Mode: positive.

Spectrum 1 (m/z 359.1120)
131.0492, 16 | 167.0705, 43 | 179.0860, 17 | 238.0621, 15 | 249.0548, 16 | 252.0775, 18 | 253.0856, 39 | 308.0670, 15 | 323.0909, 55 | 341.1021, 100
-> Ion formula probably C19H19O7+.
Peak assignments: 131.0492 C9H7O+ | 167.0705 C9H11O3+ | 179.0860 C14H11+ | 238.0621 C15H10O3+• | 249.0548 C16H9O3+ | 252.0775 C16H12O3+• | 253.0856 C16H13O3+ | 308.0670 C18H12O5+• | 323.0909 C19H15O5+ (loss of 2 H2O) | 341.1021 C19H17O6+ (loss of H2O)

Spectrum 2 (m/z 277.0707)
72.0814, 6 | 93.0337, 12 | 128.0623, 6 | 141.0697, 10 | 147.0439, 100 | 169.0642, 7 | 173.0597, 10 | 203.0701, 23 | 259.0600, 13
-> Ion formula probably C14H13O6+.
Peak assignments: 93.0337 C6H5O+ | 141.0697 C11H9+ | 147.0439 C9H7O2+ | 169.0642 C12H9O+ | 173.0597 C11H9O2+ | 203.0701 C12H11O3+ (loss of C2H2O3) | 259.0600 C14H11O5+ (loss of H2O)

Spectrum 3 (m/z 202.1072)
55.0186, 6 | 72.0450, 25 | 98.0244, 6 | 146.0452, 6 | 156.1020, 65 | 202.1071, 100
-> Likely formula C9H15NO4 ([M+H]+, ion C9H16NO4+).
Peak assignments: 55.0186 C3H3O+ | 72.0450 C3H6NO+ | 98.0244 C4H4NO2+ | 146.0452 C5H8NO4+ (loss of C4H8) | 156.1020 C8H14NO2+ (loss of CH2O2) | 202.1071 precursor

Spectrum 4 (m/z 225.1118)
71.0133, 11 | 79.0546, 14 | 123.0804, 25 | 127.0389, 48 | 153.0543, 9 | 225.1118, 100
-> Ion formula probably C12H17O4+.
Candidates for C12H16O4 [M+H]+, with the chance of each: Pogostone, Cc1cc(O)c(C(=O)CCC(C)C)c(=O)o1: 26% | Phomopsinone A, CCCC1Cc2oc(=O)cc(OC)c2CO1: 13% | other: 61%
Peak assignments: 71.0133 C3H3O2+ | 79.0546 C6H7+ | 123.0804 C8H11O+ | 127.0389 C6H7O3+ (loss of C6H10O) | 153.0543 C8H9O3+ (loss of C4H8O) | 225.1118 precursor

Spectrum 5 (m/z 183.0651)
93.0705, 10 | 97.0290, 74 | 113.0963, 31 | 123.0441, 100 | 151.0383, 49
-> Likely formula C9H10O4 ([M+H]+, ion C9H11O4+).
Peak assignments: 93.0705 C7H9+ (loss of C2H2O4) | 97.0290 C5H5O2+ (loss of C4H6O2) | 123.0441 C7H7O2+ (loss of C2H4O2) | 151.0383 C8H7O3+ (loss of CH4O)

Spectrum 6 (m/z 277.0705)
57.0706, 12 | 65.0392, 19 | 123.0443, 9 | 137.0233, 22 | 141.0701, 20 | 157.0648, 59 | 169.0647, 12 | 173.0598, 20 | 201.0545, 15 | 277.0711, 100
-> Ion formula probably C14H13O6+.
Candidates for C14H12O6 [M+H]+, with the chance of each: 2-[5-(carboxymethoxy)naphthalen-1-yl]oxyacetic acid, O=C(O)COc1cccc2c(OCC(=O)O)cccc12: 16% | Caesalpiniaphenol B, O=C1OCC=C1CC1(O)COc2cc(O)ccc2C1=O: 4% | other: 80%
Peak assignments: 65.0392 C5H5+ | 123.0443 C7H7O2+ | 137.0233 C7H5O3+ | 141.0701 C11H9+ | 157.0648 C11H9O+ | 169.0647 C12H9O+ | 173.0598 C11H9O2+ | 201.0545 C12H9O3+ (loss of C2H4O3) | 277.0711 precursor

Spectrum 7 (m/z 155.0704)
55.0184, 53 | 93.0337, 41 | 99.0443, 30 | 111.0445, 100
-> Likely formula C8H10O3 ([M+H]+, ion C8H11O3+).
Peak assignments: 55.0184 C3H3O+ | 93.0337 C6H5O+ (loss of C2H6O2) | 99.0443 C5H7O2+ (loss of C3H4O) | 111.0445 C6H7O2+ (loss of C2H4O)

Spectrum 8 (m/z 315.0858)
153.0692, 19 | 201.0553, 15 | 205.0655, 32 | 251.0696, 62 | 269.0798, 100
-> Composition C17H15O6+; not identified further.
Peak assignments: 153.0692 C12H9+ | 201.0553 C12H9O3+ | 205.0655 C15H9O+ | 251.0696 C16H11O3+ (loss of CH2O2 + H2O)
